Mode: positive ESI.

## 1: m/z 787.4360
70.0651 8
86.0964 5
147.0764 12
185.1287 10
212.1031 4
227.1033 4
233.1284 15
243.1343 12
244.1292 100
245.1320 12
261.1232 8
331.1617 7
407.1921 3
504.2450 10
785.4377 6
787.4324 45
Best ion formula, uncertain: C38H59N8O10+. (p = 0.73). RT 4.2 min.
Annotated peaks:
- 787.4324: precursor
- 504.2450: C24H34N5O7+
- 261.1232: C14H17N2O3+
- 244.1292: C10H18N3O4+
- 243.1343: C11H19N2O4+
- 233.1284: C13H17N2O2+
- 185.1287: C9H17N2O2+
- 147.0764: C5H11N2O3+
- 86.0964: C5H12N+
- 70.0651: C4H8N+

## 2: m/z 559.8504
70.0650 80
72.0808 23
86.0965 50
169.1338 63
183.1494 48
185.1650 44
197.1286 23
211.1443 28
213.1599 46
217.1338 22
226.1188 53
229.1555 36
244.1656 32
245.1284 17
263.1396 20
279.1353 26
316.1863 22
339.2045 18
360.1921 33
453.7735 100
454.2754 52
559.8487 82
By mass alone: 169.1338 C9H17N2O+, 86.0965 C5H12N+, 72.0808 C4H10N+, 70.0650 C4H8N+. Commonly read as 86.0965 (leucine or isoleucine immonium), 70.0650 (proline immonium), though other structures fit. Formula: undetermined. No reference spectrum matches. RT 4.2 min.

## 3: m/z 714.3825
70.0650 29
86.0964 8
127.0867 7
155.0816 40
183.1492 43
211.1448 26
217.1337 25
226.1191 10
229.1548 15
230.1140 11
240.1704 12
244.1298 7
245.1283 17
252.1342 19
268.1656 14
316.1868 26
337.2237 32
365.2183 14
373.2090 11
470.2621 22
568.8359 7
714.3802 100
Likely formula C35H51N7O9 ([M+H]+, ion C35H52N7O9+). A better scan would help confirm this. (p = 0.80). RT 4.3 min.
Annotated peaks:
- 714.3802: precursor
- 470.2621: C21H36N5O7+
- 373.2090: C16H29N4O6+
- 337.2237: C17H29N4O3+
- 316.1868: C14H26N3O5+
- 268.1656: C13H22N3O3+
- 252.1342: C12H18N3O3+
- 245.1283: C14H17N2O2+
- 240.1704: C12H22N3O2+
- 229.1548: C11H21N2O3+
- 226.1191: C10H16N3O3+
- 217.1337: C13H17N2O+
- 211.1448: C11H19N2O2+
- 155.0816: C7H11N2O2+
- 127.0867: C6H11N2O+
- 86.0964: C5H12N+
- 70.0650: C4H8N+

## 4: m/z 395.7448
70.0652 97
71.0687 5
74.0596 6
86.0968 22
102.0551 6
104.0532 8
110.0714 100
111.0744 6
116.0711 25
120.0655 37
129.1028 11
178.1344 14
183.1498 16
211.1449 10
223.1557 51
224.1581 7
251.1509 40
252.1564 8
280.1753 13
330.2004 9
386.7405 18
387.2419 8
By mass alone: 129.1028 C6H13N2O+, 120.0655 C4H10NO3+, 116.0711 C5H10NO2+, 110.0714 C5H8N3+, 102.0551 C4H8NO2+, 86.0968 C5H12N+, 74.0596 C3H8NO+, 70.0652 C4H8N+. Commonly read as 110.0714 (histidine immonium), 86.0968 (leucine or isoleucine immonium), 70.0652 (proline immonium), though other structures fit. Formula: undetermined. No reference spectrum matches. RT 4.4 min.

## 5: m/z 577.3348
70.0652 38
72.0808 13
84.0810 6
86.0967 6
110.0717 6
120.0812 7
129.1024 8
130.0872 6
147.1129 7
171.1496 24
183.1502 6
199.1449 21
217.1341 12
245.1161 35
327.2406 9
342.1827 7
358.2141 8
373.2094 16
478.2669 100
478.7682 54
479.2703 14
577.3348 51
By mass alone: 171.1496 C9H19N2O+, 147.1129 C6H15N2O2+, 129.1024 C6H13N2O+, 120.0812 C8H10N+, 86.0967 C5H12N+, 84.0810 C5H10N+, 72.0808 C4H10N+, 70.0652 C4H8N+. Commonly read as 70.0652 (proline immonium), though other structures fit. Formula: undetermined. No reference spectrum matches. RT 4.5 min.

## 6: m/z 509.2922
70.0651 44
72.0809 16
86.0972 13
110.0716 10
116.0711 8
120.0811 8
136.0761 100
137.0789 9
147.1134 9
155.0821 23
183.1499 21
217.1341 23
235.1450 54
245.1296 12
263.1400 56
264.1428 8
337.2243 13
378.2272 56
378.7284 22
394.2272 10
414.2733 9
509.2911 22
By mass alone: 155.0821 C7H11N2O2+, 147.1134 C6H15N2O2+, 136.0761 C8H10NO+, 120.0811 C8H10N+, 116.0711 C5H10NO2+, 110.0716 C5H8N3+, 72.0809 C4H10N+, 70.0651 C4H8N+. Commonly read as 136.0761 (tyrosine immonium), 70.0651 (proline immonium), though other structures fit. Formula: undetermined. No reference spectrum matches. RT 4.5 min.

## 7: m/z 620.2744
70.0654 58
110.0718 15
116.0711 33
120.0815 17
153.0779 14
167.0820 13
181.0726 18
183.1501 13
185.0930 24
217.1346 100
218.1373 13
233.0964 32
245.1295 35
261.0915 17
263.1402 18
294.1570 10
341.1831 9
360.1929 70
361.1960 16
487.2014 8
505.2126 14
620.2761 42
Likely formula C29H41N5O8S ([M+H]+, ion C29H42N5O8S+). Likely class: Polypeptides. (p = 0.99). RT 4.6 min.
Annotated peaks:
- 620.2761: precursor
- 505.2126: C24H33N4O6S+
- 487.2014: C24H31N4O5S+
- 360.1929: C19H26N3O4+
- 294.1570: C13H20N5O3+
- 245.1295: C14H17N2O2+
- 185.0930: C8H13N2O3+
- 181.0726: C7H9N4O2+
- 167.0820: C8H11N2O2+
- 153.0779: C6H9N4O+
- 120.0815: C8H10N+
- 116.0711: C5H10NO2+
- 110.0718: C5H8N3+
- 70.0654: C4H8N+
Possible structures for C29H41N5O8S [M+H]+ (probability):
- CSCCC(NC(=O)C(N)CCC(=O)O)C(=O)N1CCCC1C(=O)NC(Cc1ccccc1)C(=O)N1CCCC1C(=O)O (in silico) (0.22)
- none of these (0.78)

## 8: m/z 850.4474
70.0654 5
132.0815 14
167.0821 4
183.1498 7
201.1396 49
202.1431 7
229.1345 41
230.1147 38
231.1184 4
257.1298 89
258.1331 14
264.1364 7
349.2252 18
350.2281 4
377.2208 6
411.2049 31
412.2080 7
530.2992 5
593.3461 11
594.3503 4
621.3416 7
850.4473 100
Best ion formula, uncertain: C42H60N9O10+. (p = 0.59). RT 4.9 min.
Annotated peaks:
- 850.4473: precursor
- 411.2049: C23H23N8+
- 377.2208: C20H25N8+
- 230.1147: C10H12N7+
- 229.1345: C14H17N2O+
- 201.1396: C13H17N2+
- 167.0821: C8H11N2O2+
- 132.0815: C9H10N+
- 70.0654: C4H8N+

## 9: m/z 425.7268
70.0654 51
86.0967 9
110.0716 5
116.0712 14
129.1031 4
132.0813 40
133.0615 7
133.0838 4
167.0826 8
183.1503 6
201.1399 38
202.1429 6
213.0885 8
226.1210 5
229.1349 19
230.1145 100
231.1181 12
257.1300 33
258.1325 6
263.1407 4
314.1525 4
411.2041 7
By mass alone: 132.0813 C9H10N+, 116.0712 C5H10NO2+, 86.0967 C5H12N+, 70.0654 C4H8N+. Commonly read as 70.0654 (proline immonium), though other structures fit. Formula: undetermined. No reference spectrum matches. RT 5.0 min.

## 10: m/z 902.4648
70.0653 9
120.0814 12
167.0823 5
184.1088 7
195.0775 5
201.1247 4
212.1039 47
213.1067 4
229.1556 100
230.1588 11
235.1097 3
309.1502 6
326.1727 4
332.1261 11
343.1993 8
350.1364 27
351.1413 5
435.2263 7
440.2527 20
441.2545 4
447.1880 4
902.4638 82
[M+H]+ of C42H63N9O13; a weak lead is CCC(C)C(NC(=O)C1CCCN1C(=O)C(CC(N)=O)NC(=O)C1CCCN1C(=O)C(NC(=O)C(CC(=O)O)NC(=O)C(CO)NC(=O)C(N)Cc1ccccc1)C(C)CC)C(=O)O or something close to it. (p = 0.50). RT 5.0 min.
Annotated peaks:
- 902.4638: precursor
- 350.1364: C17H16N7O2+
- 343.1993: C16H23N8O+
- 229.1556: C11H21N2O3+
- 212.1039: C9H14N3O3+
- 195.0775: C9H11N2O3+
- 184.1088: C8H14N3O2+
- 167.0823: C8H11N2O2+
- 120.0814: C8H10N+
- 70.0653: C4H8N+
Possible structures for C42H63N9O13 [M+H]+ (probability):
- CCC(C)C(NC(=O)C1CCCN1C(=O)C(CC(N)=O)NC(=O)C1CCCN1C(=O)C(NC(=O)C(CC(=O)O)NC(=O)C(CO)NC(=O)C(N)Cc1ccccc1)C(C)CC)C(=O)O (0.15)
- none of these (0.85)

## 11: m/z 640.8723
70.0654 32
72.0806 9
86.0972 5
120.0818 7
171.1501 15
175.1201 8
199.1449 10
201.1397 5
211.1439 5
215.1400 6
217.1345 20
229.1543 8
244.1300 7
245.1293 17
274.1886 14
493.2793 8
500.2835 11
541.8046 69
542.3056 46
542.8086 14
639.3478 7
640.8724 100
By mass alone: 72.0806 C4H10N+, 70.0654 C4H8N+. Commonly read as 70.0654 (proline immonium), though other structures fit. Formula: undetermined. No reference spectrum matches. RT 5.1 min.

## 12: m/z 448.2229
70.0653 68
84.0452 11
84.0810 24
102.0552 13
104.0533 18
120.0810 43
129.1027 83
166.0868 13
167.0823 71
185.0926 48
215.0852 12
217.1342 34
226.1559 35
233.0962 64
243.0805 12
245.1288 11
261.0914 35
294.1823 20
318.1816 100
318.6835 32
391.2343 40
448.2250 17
By mass alone: 166.0868 C9H12NO2+, 129.1027 C6H13N2O+, 120.0810 C8H10N+, 102.0552 C4H8NO2+, 84.0810 C5H10N+, 70.0653 C4H8N+. Commonly read as 120.0810 (phenylalanine immonium), 84.0810 (lysine or pipecolate immonium), 70.0653 (proline immonium), though other structures fit. Formula: undetermined. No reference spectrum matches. RT 5.1 min.

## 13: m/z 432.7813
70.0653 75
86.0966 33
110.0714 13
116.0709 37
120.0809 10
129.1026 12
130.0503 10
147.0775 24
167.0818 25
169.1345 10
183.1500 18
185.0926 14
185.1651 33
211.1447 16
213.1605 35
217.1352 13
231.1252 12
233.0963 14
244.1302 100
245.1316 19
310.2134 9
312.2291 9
By mass alone: 167.0818 C8H11N2O2+, 130.0503 C5H8NO3+, 129.1026 C6H13N2O+, 120.0809 C8H10N+, 116.0709 C5H10NO2+, 110.0714 C5H8N3+, 86.0966 C5H12N+, 70.0653 C4H8N+. Commonly read as 86.0966 (leucine or isoleucine immonium), 70.0653 (proline immonium), though other structures fit. Formula: undetermined. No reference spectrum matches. RT 5.1 min.

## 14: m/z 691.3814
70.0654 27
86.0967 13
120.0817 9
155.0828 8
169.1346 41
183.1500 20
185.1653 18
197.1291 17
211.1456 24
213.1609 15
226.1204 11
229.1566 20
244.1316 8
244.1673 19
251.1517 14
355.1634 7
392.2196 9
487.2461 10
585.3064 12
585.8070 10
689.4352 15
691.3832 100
By mass alone: 86.0967 C5H12N+, 70.0654 C4H8N+. Commonly read as 86.0967 (leucine or isoleucine immonium), 70.0654 (proline immonium), though other structures fit. Formula: undetermined. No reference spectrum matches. RT 5.2 min.

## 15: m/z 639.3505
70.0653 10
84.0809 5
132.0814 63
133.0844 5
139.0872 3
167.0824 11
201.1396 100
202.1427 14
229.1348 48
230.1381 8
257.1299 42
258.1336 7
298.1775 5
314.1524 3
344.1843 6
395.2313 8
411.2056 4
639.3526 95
Likely formula C33H46N6O7 ([M+H]+, ion C33H47N6O7+). (p = 0.72). RT 5.2 min.
Annotated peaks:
- 639.3526: precursor
- 201.1396: C13H17N2+
- 167.0824: C8H11N2O2+
- 132.0814: C9H10N+
- 84.0809: C5H10N+
- 70.0653: C4H8N+

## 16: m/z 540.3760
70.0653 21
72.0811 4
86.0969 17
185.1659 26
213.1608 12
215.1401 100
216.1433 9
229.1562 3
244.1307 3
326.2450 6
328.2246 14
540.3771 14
Likely formula C27H49N5O6 ([M+H]+, ion C27H50N5O6+). RT 5.2 min.

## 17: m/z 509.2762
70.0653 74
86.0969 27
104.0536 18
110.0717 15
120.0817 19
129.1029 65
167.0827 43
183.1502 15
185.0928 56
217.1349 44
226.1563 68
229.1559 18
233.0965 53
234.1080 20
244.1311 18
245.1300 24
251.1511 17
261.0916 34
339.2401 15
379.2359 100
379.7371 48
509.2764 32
By mass alone: 129.1029 C6H13N2O+, 86.0969 C5H12N+, 70.0653 C4H8N+. Commonly read as 86.0969 (leucine or isoleucine immonium), 70.0653 (proline immonium), though other structures fit. Formula: undetermined. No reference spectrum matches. RT 5.2 min.

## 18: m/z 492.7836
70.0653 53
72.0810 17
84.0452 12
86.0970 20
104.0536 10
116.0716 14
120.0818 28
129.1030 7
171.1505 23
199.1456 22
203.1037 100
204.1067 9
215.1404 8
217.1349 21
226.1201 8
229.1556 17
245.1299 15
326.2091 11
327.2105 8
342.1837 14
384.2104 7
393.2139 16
By mass alone: 86.0970 C5H12N+, 72.0810 C4H10N+, 70.0653 C4H8N+. Commonly read as 86.0970 (leucine or isoleucine immonium), 70.0653 (proline immonium), though other structures fit. Formula: undetermined. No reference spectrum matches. RT 5.2 min.

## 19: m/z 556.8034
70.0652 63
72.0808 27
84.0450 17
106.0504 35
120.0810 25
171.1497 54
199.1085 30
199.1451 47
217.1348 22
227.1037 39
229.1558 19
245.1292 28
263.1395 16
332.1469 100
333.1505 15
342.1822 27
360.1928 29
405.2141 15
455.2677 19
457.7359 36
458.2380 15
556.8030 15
By mass alone: 171.1497 C9H19N2O+, 120.0810 C8H10N+, 106.0504 C3H8NO3+, 84.0450 C4H6NO+, 72.0808 C4H10N+, 70.0652 C4H8N+. Commonly read as 120.0810 (phenylalanine immonium), 84.0450 (glutamate or glutamine fragment), 70.0652 (proline immonium), though other structures fit. Formula: undetermined. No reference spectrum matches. RT 5.2 min.

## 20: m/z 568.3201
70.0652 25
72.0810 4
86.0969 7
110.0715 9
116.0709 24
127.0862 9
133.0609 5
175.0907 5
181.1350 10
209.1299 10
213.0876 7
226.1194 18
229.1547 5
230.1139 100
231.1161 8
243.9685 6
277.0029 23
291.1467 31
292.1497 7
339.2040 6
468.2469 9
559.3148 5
By mass alone: 116.0709 C5H10NO2+, 110.0715 C5H8N3+, 86.0969 C5H12N+, 70.0652 C4H8N+. Commonly read as 70.0652 (proline immonium), though other structures fit. Formula: undetermined. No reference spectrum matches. RT 5.6 min.

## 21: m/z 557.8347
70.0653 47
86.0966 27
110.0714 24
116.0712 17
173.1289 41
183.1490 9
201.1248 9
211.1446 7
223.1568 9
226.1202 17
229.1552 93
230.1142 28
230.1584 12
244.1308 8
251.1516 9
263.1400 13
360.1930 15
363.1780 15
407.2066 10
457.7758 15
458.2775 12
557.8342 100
By mass alone: 173.1289 C8H17N2O2+, 116.0712 C5H10NO2+, 110.0714 C5H8N3+, 86.0966 C5H12N+, 70.0653 C4H8N+. Commonly read as 110.0714 (histidine immonium), 86.0966 (leucine or isoleucine immonium), 70.0653 (proline immonium), though other structures fit. Formula: undetermined. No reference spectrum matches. RT 5.6 min.

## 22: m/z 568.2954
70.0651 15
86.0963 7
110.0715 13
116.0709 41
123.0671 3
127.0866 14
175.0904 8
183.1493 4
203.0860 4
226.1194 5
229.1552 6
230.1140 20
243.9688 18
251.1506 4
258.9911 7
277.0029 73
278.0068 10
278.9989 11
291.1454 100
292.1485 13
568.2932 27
By mass alone: 127.0866 C6H11N2O+, 116.0709 C5H10NO2+, 110.0715 C5H8N3+, 86.0963 C5H12N+, 70.0651 C4H8N+. Formula: undetermined. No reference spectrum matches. RT 5.7 min.

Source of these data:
Source: Burkholderia
MS platform: impact
Preparation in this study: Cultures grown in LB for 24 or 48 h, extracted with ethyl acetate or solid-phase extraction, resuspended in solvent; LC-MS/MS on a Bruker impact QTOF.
Strain: Burkholderia cenocepacia J2315
Time: 24 h
Extract: solid-phase extraction
Medium: LB
Project: Burkholderia trimethoprim LB
